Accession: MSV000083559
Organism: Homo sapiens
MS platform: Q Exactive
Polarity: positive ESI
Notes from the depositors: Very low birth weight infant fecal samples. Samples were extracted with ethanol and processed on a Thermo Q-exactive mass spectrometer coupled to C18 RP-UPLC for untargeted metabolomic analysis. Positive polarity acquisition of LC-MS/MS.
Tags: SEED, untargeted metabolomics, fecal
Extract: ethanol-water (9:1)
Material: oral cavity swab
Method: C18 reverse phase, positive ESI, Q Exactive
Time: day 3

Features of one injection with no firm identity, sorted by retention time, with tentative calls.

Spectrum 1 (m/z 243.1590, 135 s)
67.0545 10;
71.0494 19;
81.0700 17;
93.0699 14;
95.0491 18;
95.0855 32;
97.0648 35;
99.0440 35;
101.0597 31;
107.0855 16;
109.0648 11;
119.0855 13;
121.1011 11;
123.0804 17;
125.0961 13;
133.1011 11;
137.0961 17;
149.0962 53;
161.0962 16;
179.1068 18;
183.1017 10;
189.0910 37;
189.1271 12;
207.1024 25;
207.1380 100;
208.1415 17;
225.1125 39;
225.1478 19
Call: Ion C13H23O4+, likely [M+H]+ of C13H22O4; structure open.
Assigned peaks: 67.0545 C5H7+ | 71.0494 C4H7O+ | 81.0700 C6H9+ | 93.0699 C7H9+ | 95.0491 C6H7O+ | 95.0855 C7H11+ | 97.0648 C6H9O+ | 99.0440 C5H7O2+ | 101.0597 C5H9O2+ | 107.0855 C8H11+ | 109.0648 C7H9O+ | 119.0855 C9H11+ | 137.0961 C9H13O+ | 161.0962 C11H13O+ (loss of C2H10O3) | 179.1068 C11H15O2+ (loss of C2H8O2) | 183.1017 C10H15O3+ (loss of C3H8O) | 189.1271 C13H17O+ (loss of 3 H2O) | 207.1380 C13H19O2+ (loss of 2 H2O) | 225.1478 C13H21O3+ (loss of H2O)

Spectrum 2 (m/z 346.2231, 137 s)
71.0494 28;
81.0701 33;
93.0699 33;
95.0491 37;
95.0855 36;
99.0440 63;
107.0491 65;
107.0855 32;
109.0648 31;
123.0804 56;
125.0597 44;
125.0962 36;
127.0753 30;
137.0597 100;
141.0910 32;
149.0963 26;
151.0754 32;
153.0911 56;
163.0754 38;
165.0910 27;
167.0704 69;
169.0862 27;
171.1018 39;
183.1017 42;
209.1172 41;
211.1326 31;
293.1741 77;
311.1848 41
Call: Ion C17H32NO6+, likely [M+NH4]+ of C17H28O6; structure open. A better scan would help confirm this.
Assigned peaks: 71.0494 C4H7O+ | 81.0701 C6H9+ | 93.0699 C7H9+ | 95.0491 C6H7O+ | 95.0855 C7H11+ | 99.0440 C5H7O2+ | 107.0491 C7H7O+ | 107.0855 C8H11+ | 109.0648 C7H9O+ | 125.0597 C7H9O2+ | 127.0753 C7H11O2+ | 137.0597 C8H9O2+ | 141.0910 C8H13O2+ | 151.0754 C9H11O2+ | 153.0911 C9H13O2+ | 163.0754 C10H11O2+ | 165.0910 C10H13O2+ | 167.0704 C9H11O3+ | 169.0862 C9H13O3+ | 171.1018 C9H15O3+ | 183.1017 C10H15O3+ | 211.1326 C12H19O3+ | 293.1741 C17H25O4+ (loss of 2 H2O + NH3) | 311.1848 C17H27O5+ (loss of H2O + NH3)

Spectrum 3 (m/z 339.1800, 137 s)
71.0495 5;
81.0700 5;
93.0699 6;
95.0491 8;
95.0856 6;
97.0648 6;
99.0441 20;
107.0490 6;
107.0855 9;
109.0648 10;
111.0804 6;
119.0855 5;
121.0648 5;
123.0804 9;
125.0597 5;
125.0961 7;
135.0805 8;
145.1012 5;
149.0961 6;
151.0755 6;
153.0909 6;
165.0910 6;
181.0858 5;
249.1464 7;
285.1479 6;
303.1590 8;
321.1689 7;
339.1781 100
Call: Composition C18H27O6+; not identified further. A better scan would help confirm this.
Assigned peaks: 71.0495 C4H7O+ | 81.0700 C6H9+ | 93.0699 C7H9+ | 95.0491 C6H7O+ | 95.0856 C7H11+ | 97.0648 C6H9O+ | 99.0441 C5H7O2+ | 107.0490 C7H7O+ | 107.0855 C8H11+ | 109.0648 C7H9O+ | 111.0804 C7H11O+ | 119.0855 C9H11+ | 121.0648 C8H9O+ | 125.0597 C7H9O2+ | 145.1012 C11H13+ | 151.0755 C9H11O2+ | 153.0909 C9H13O2+ | 165.0910 C10H13O2+ | 181.0858 C10H13O3+ | 249.1464 C15H21O3+ (loss of C3H6O3) | 285.1479 C18H21O3+ (loss of 3 H2O) | 303.1590 C18H23O4+ (loss of 2 H2O) | 321.1689 C18H25O5+ (loss of H2O) | 339.1781 C18H27O6+ (precursor)

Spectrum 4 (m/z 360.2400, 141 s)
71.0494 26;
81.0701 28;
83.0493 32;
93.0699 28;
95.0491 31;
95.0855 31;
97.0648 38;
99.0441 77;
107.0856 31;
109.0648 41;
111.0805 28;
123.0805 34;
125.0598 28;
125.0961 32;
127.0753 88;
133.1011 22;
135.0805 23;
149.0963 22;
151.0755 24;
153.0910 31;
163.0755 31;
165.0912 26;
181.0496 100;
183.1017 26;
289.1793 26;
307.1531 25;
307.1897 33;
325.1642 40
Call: Ion C18H34NO6+, likely [M+NH4]+ of C18H30O6; structure open.
Assigned peaks: 71.0494 C4H7O+ | 81.0701 C6H9+ | 83.0493 C5H7O+ | 93.0699 C7H9+ | 95.0491 C6H7O+ | 95.0855 C7H11+ | 97.0648 C6H9O+ | 99.0441 C5H7O2+ | 107.0856 C8H11+ | 109.0648 C7H9O+ | 111.0805 C7H11O+ | 125.0598 C7H9O2+ | 127.0753 C7H11O2+ | 151.0755 C9H11O2+ | 153.0910 C9H13O2+ | 163.0755 C10H11O2+ | 165.0912 C10H13O2+ | 181.0496 C9H9O4+ | 183.1017 C10H15O3+ | 289.1793 C18H25O3+ (loss of H9NO3) | 307.1897 C18H27O4+ (loss of 2 H2O + NH3)

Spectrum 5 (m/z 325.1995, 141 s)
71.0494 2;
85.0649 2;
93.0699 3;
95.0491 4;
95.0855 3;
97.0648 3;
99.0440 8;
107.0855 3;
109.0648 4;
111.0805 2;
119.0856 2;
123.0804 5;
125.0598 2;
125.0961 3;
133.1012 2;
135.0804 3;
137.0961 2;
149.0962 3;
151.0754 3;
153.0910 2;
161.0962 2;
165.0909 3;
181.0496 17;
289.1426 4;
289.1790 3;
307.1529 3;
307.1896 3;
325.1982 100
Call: Composition C18H29O5+; not identified further. A better scan would help confirm this.
Assigned peaks: 71.0494 C4H7O+ | 85.0649 C5H9O+ | 93.0699 C7H9+ | 95.0491 C6H7O+ | 95.0855 C7H11+ | 97.0648 C6H9O+ | 99.0440 C5H7O2+ | 107.0855 C8H11+ | 109.0648 C7H9O+ | 111.0805 C7H11O+ | 119.0856 C9H11+ | 125.0598 C7H9O2+ | 137.0961 C9H13O+ | 151.0754 C9H11O2+ | 153.0910 C9H13O2+ | 161.0962 C11H13O+ | 165.0909 C10H13O2+ | 181.0496 C9H9O4+ | 289.1790 C18H25O3+ (loss of 2 H2O) | 307.1896 C18H27O4+ (loss of H2O) | 325.1982 C18H29O5+ (precursor)

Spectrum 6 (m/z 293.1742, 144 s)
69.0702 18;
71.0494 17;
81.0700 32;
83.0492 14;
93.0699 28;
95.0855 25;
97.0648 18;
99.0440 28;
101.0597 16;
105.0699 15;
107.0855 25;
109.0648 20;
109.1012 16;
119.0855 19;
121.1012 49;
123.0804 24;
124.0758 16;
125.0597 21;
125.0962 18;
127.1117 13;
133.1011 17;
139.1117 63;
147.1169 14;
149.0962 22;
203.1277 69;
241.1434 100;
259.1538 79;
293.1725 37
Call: Composition C17H25O4+; not identified further. A better scan would help confirm this.
Assigned peaks: 69.0702 C5H9+ | 71.0494 C4H7O+ | 81.0700 C6H9+ | 83.0492 C5H7O+ | 93.0699 C7H9+ | 95.0855 C7H11+ | 97.0648 C6H9O+ | 99.0440 C5H7O2+ | 101.0597 C5H9O2+ | 105.0699 C8H9+ | 107.0855 C8H11+ | 109.0648 C7H9O+ | 109.1012 C8H13+ | 119.0855 C9H11+ | 125.0597 C7H9O2+ | 127.1117 C8H15O+ | 139.1117 C9H15O+ | 147.1169 C11H15+ | 203.1277 C10H19O4+ (loss of C7H6) | 241.1434 C13H21O4+ (loss of C4H4) | 293.1725 C17H25O4+ (precursor)

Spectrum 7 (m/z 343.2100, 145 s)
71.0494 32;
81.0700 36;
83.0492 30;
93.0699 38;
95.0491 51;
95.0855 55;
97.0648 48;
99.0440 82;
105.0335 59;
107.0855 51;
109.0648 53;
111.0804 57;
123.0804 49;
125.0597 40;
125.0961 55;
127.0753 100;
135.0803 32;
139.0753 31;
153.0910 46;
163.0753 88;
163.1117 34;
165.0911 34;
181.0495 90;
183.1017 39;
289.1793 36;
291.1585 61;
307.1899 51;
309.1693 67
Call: Ion C18H31O6+, likely [M+H]+ of C18H30O6; structure open.
Assigned peaks: 71.0494 C4H7O+ | 81.0700 C6H9+ | 83.0492 C5H7O+ | 93.0699 C7H9+ | 95.0491 C6H7O+ | 95.0855 C7H11+ | 97.0648 C6H9O+ | 99.0440 C5H7O2+ | 105.0335 C7H5O+ | 107.0855 C8H11+ | 109.0648 C7H9O+ | 111.0804 C7H11O+ | 125.0597 C7H9O2+ | 127.0753 C7H11O2+ | 139.0753 C8H11O2+ | 153.0910 C9H13O2+ | 163.0753 C10H11O2+ | 163.1117 C11H15O+ | 165.0911 C10H13O2+ | 181.0495 C9H9O4+ | 183.1017 C10H15O3+ | 289.1793 C18H25O3+ (loss of 3 H2O) | 291.1585 C17H23O4+ (loss of CH8O2) | 307.1899 C18H27O4+ (loss of 2 H2O) | 309.1693 C17H25O5+ (loss of CH6O)

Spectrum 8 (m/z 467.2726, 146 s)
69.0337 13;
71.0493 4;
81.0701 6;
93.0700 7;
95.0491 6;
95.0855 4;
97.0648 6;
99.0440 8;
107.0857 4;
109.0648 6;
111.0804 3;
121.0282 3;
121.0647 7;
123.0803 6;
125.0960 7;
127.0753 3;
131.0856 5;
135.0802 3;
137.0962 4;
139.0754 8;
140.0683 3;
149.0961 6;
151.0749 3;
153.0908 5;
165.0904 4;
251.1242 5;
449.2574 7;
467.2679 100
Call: Low-mass fragments fit 131.0856 C10H11+, 107.0857 C8H11+, 95.0855 C7H11+, 93.0700 C7H9+, 81.0701 C6H9+.

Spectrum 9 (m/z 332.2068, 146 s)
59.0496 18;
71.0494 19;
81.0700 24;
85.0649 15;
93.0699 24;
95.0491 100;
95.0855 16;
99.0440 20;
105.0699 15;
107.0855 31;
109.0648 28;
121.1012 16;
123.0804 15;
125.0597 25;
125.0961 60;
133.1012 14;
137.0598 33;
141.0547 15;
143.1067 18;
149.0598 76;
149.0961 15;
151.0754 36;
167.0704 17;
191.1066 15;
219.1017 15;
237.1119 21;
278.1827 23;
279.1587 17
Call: Tentative composition C16H30NO6+. This ion alone may not settle the call.
Assigned peaks: 59.0496 C3H7O+ | 71.0494 C4H7O+ | 81.0700 C6H9+ | 85.0649 C5H9O+ | 93.0699 C7H9+ | 95.0491 C6H7O+ | 95.0855 C7H11+ | 99.0440 C5H7O2+ | 105.0699 C8H9+ | 107.0855 C8H11+ | 109.0648 C7H9O+ | 125.0597 C7H9O2+ | 137.0598 C8H9O2+ | 141.0547 C7H9O3+ | 143.1067 C8H15O2+ | 149.0598 C9H9O2+ | 151.0754 C9H11O2+ | 167.0704 C9H11O3+ | 219.1017 C13H15O3+ | 237.1119 C13H17O4+ (loss of C3H13NO2) | 279.1587 C16H23O4+ (loss of 2 H2O + NH3)

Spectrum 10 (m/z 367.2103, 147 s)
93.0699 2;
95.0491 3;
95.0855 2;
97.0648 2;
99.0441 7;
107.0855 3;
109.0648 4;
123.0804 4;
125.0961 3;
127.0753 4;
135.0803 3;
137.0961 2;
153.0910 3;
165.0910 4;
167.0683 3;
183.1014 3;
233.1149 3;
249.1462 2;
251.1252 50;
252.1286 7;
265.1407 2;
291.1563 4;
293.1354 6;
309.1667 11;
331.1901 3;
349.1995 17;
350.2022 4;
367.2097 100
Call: Likely magnesium adduct ion: MgC16H36O5Cl+.

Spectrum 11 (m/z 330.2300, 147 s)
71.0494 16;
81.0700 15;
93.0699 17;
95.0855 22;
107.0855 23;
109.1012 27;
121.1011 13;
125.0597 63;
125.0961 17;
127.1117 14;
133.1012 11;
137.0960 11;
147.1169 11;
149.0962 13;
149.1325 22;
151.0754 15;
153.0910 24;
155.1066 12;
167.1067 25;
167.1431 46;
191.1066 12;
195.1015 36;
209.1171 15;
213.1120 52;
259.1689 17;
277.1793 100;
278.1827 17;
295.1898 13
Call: Ion C17H32NO5+, likely [M+NH4]+ of C17H28O5; structure open.
Assigned peaks: 71.0494 C4H7O+ | 81.0700 C6H9+ | 93.0699 C7H9+ | 95.0855 C7H11+ | 107.0855 C8H11+ | 109.1012 C8H13+ | 125.0597 C7H9O2+ | 127.1117 C8H15O+ | 137.0960 C9H13O+ | 147.1169 C11H15+ | 149.1325 C11H17+ | 151.0754 C9H11O2+ | 153.0910 C9H13O2+ | 155.1066 C9H15O2+ | 167.1067 C10H15O2+ | 167.1431 C11H19O+ | 213.1120 C11H17O4+ | 259.1689 C17H23O2+ (loss of H9NO3) | 277.1793 C17H25O3+ (loss of 2 H2O + NH3) | 295.1898 C17H27O4+ (loss of H2O + NH3)

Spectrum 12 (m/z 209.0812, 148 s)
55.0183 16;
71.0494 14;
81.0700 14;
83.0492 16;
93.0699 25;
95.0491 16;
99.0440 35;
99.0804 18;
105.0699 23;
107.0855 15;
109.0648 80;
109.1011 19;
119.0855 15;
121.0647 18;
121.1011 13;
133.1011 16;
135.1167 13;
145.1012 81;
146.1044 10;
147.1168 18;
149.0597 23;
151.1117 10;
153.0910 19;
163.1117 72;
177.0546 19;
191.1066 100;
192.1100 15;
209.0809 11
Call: Composition C11H13O4+; not identified further.
Assigned peaks: 55.0183 C3H3O+ | 71.0494 C4H7O+ | 81.0700 C6H9+ | 83.0492 C5H7O+ | 93.0699 C7H9+ | 95.0491 C6H7O+ | 99.0440 C5H7O2+ | 105.0699 C8H9+ | 107.0855 C8H11+ | 109.0648 C7H9O+ | 109.1011 C8H13+ (loss of C3O4) | 119.0855 C9H11+ (loss of C2H2O4) | 121.0647 C8H9O+ (loss of C3H4O3) | 149.0597 C9H9O2+ (loss of C2H4O2) | 153.0910 C9H13O2+ (loss of C2O2) | 177.0546 C10H9O3+ (loss of CH4O) | 209.0809 C11H13O4+ (precursor)

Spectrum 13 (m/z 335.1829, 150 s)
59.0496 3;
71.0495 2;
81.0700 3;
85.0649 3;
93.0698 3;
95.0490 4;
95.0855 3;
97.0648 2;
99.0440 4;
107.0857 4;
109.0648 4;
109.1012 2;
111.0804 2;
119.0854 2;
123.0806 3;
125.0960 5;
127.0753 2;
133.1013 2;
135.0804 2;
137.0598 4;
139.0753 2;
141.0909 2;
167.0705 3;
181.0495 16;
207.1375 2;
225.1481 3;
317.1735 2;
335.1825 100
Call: Ion C17H28NaO5+, likely [M+Na]+ of C17H28O5; structure open. A better scan would help confirm this.
Assigned peaks: 59.0496 C3H7O+ | 71.0495 C4H7O+ | 81.0700 C6H9+ | 85.0649 C5H9O+ | 93.0698 C7H9+ | 95.0490 C6H7O+ | 95.0855 C7H11+ | 97.0648 C6H9O+ | 99.0440 C5H7O2+ | 107.0857 C8H11+ | 109.0648 C7H9O+ | 109.1012 C8H13+ | 111.0804 C7H11O+ | 119.0854 C9H11+ | 127.0753 C7H11O2+ | 137.0598 C8H9O2+ | 139.0753 C8H11O2+ | 141.0909 C8H13O2+ | 167.0705 C9H11O3+ | 181.0495 C9H9O4+ | 317.1735 C17H26NaO4+ (loss of H2O) | 335.1825 C17H28NaO5+ (precursor)

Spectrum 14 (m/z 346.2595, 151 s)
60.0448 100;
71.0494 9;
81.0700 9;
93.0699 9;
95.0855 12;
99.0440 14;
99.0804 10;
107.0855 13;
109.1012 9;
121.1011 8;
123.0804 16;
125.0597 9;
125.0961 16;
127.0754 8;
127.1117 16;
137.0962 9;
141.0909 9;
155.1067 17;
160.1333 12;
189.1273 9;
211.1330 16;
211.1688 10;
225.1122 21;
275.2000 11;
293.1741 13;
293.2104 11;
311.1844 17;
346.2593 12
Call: Tentative composition C18H36NO5+. A better scan would help confirm this.
Assigned peaks: 71.0494 C4H7O+ | 81.0700 C6H9+ | 93.0699 C7H9+ | 95.0855 C7H11+ | 99.0440 C5H7O2+ | 99.0804 C6H11O+ | 107.0855 C8H11+ | 109.1012 C8H13+ | 125.0597 C7H9O2+ | 127.0754 C7H11O2+ | 127.1117 C8H15O+ | 137.0962 C9H13O+ | 141.0909 C8H13O2+ | 155.1067 C9H15O2+ | 160.1333 C8H18NO2+ | 189.1273 C13H17O+ | 211.1688 C13H23O2+ | 275.2000 C18H27O2+ (loss of H9NO3) | 293.2104 C18H29O3+ (loss of 2 H2O + NH3) | 346.2593 C18H36NO5+ (precursor)

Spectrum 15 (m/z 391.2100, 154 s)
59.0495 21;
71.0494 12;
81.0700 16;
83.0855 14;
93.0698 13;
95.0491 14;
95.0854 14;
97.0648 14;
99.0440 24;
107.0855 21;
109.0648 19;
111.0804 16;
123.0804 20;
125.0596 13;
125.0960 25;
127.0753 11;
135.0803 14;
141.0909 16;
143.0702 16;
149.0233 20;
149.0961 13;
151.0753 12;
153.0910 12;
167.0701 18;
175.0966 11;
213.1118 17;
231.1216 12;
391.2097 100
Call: Ion C22H31O6+, likely [M+H]+ of C22H30O6; structure open. A better scan would help confirm this.
Assigned peaks: 59.0495 C3H7O+ | 71.0494 C4H7O+ | 81.0700 C6H9+ | 83.0855 C6H11+ | 93.0698 C7H9+ | 95.0491 C6H7O+ | 95.0854 C7H11+ | 97.0648 C6H9O+ | 99.0440 C5H7O2+ | 107.0855 C8H11+ | 109.0648 C7H9O+ | 111.0804 C7H11O+ | 125.0596 C7H9O2+ | 127.0753 C7H11O2+ | 141.0909 C8H13O2+ | 143.0702 C7H11O3+ | 149.0233 C8H5O3+ | 151.0753 C9H11O2+ | 153.0910 C9H13O2+ | 167.0701 C9H11O3+ | 175.0966 C8H15O4+ | 213.1118 C11H17O4+ | 231.1216 C11H19O5+ | 391.2097 C22H31O6+ (precursor)
